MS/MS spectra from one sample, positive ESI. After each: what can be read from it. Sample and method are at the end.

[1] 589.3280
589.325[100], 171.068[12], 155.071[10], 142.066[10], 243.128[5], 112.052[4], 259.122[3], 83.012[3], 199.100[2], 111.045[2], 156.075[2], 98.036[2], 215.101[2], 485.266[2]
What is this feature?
Small ions: 142.066 C10H8N+, 98.036 C3H4N3O+. Retention time: 357 s.

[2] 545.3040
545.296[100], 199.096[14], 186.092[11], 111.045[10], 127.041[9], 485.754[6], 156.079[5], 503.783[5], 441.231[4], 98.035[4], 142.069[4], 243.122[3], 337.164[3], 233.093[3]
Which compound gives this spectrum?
Small ions: 111.045 C6H7O2+, 98.035 C3H4N3O+. Retention time: 367 s.

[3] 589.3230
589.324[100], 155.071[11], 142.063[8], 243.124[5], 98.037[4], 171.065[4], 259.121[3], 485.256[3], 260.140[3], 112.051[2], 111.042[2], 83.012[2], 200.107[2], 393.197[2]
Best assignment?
Small ions: 112.051 C4H6N3O+. Retention time: 364 s.

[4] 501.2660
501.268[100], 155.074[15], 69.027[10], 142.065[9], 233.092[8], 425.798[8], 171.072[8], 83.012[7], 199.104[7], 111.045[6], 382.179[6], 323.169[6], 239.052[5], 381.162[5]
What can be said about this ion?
Small ions: 111.045 C6H7O2+. Retention time: 366 s.

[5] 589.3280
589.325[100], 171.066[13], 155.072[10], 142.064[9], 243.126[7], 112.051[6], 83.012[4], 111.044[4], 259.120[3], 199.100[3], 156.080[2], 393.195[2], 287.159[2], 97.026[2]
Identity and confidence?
Small ions: 155.072 C8H11O3+, 112.051 C4H6N3O+. Retention time: 357 s.

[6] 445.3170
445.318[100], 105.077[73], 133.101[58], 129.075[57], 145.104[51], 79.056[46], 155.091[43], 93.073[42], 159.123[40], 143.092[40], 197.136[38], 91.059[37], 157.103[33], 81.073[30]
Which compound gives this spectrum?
Small ions: 157.103 C12H13+. Retention time: 311 s.

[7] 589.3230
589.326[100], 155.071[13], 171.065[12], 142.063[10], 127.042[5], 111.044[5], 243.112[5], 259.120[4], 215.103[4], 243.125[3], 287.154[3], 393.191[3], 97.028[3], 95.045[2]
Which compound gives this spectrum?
Small ions: 155.071 C8H11O3+. Retention time: 361 s.

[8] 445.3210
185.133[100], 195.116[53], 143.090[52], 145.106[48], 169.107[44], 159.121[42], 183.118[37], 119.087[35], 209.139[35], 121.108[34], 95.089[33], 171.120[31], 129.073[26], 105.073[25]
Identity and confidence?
Small ions: 119.087 C9H11+. Retention time: 366 s.

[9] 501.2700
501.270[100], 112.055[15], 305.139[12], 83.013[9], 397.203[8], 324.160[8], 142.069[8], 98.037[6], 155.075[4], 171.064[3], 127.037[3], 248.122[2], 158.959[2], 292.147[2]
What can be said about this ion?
Small ions: 83.013 C4H3O2+. Retention time: 372 s.

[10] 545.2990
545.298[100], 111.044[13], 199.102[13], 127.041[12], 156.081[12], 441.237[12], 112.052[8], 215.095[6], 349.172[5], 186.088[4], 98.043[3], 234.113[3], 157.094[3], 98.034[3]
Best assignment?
Not annotated. Retention time: 361 s.

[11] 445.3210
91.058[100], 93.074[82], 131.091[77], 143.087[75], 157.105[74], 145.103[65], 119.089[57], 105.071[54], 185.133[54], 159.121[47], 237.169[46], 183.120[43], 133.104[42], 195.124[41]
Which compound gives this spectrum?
Small ions: 145.103 C11H13+, 143.087 C11H11+, 105.071 C8H9+. Retention time: 384 s.

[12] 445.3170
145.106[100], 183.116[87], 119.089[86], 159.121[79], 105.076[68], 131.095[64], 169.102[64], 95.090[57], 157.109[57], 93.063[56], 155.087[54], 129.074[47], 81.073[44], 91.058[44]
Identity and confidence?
Small ions: 169.102 C13H13+, 157.109 C6H13N4O+, 155.087 C12H11+. Retention time: 298 s.

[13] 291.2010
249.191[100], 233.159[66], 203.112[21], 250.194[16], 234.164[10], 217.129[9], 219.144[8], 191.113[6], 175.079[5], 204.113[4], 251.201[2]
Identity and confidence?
Ranked ion formulas (unconfirmed): C15H31O3S+ (score 0.36, explains 52%). Mass differences fit C2H2O to 249.191. Retention time: 294 s.

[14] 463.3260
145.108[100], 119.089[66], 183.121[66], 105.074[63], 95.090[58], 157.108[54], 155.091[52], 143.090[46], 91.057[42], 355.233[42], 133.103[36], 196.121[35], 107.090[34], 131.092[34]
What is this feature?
Small ions: 133.103 C10H13+. Retention time: 407 s.

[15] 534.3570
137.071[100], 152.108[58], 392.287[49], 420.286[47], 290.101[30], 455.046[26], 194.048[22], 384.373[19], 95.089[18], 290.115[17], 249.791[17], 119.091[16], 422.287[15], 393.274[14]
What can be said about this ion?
Small ions: 152.108 C9H14NO+. Retention time: 299 s.

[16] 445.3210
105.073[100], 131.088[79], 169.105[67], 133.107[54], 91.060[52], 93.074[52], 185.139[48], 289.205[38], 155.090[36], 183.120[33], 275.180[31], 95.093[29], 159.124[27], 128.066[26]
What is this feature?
No annotation. Retention time: 304 s.

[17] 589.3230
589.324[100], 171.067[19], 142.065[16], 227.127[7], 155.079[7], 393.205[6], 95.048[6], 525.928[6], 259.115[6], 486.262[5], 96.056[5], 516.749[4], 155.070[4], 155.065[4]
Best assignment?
Small ions: 96.056 C4H6N3+. Retention time: 362 s.

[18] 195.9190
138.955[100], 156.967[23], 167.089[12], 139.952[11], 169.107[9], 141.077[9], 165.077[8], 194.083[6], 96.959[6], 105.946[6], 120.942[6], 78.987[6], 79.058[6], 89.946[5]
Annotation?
Reads as inorganic or metal-containing ion. Retention time: 301 s.

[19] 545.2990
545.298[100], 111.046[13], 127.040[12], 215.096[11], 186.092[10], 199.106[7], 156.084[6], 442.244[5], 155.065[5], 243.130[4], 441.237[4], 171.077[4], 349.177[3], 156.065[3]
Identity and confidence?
Small ions: 127.040 C6H7O3+. Retention time: 362 s.

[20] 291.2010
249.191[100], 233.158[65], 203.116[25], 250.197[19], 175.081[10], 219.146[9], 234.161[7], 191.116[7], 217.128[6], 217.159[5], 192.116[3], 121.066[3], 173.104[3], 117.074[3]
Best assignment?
Ranked ion formulas (unconfirmed): C15H31O3S+ (score 0.31, explains 46%). Retention time: 297 s.

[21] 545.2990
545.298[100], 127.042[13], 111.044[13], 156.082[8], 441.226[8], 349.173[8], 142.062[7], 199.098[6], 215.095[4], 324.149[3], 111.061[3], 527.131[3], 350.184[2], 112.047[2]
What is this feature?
Small ions: 156.082 C11H10N+, 142.062 C5H8N3O2+. Retention time: 368 s.

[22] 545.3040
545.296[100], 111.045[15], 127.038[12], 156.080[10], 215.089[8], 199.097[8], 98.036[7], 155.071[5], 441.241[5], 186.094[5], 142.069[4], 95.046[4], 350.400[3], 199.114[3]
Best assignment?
Small ions: 111.045 C6H7O2+. Retention time: 368 s.

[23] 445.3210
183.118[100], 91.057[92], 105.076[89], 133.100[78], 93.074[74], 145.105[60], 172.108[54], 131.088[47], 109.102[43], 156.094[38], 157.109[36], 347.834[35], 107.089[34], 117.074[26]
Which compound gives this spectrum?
Ion formula probably C25H41N4O3+. Retention time: 299 s.

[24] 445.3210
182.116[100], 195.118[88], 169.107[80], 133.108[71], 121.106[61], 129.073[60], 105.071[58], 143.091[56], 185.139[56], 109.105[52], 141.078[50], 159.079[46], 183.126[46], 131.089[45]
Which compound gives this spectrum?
Small ions: 105.071 C8H9+. Retention time: 309 s.

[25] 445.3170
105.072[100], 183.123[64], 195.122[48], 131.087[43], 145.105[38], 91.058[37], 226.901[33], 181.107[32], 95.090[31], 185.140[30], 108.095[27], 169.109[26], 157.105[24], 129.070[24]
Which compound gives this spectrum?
Small ions: 169.109 C7H13N4O+, 131.087 C10H11+, 129.070 C10H9+. Retention time: 376 s.

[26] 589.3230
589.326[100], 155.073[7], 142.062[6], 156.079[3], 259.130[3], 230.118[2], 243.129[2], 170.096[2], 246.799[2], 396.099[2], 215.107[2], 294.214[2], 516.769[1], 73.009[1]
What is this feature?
Small ions: 142.062 C5H8N3O2+. Retention time: 373 s.

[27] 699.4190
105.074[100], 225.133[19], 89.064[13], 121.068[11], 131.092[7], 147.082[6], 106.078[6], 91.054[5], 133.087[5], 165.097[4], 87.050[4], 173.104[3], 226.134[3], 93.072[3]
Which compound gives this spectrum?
Small ions: 133.087 C6H13O3+, 91.054 C7H7+. Retention time: 356 s.

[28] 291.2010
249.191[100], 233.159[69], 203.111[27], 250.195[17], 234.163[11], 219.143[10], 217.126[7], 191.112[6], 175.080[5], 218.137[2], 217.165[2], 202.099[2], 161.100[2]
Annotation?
Ranked ion formulas (unconfirmed): C15H31O3S+ (score 0.45, explains 60%). Mass differences fit C2H2O to 249.191. Retention time: 294 s.

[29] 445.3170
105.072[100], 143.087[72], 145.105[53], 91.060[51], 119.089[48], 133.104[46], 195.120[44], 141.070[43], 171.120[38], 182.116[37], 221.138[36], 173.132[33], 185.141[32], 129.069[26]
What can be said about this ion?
Small ions: 143.087 C11H11+. Retention time: 389 s.

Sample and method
Species: Bacillus velezensis and Rhizoctonia solani
Mass spectrometer: Xevo G2 Q-Tof
Preparation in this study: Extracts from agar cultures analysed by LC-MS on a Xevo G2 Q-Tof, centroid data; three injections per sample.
Setting: co-culture zone, B. velezensis side
Treatment: co-culture with R. solani
Dataset: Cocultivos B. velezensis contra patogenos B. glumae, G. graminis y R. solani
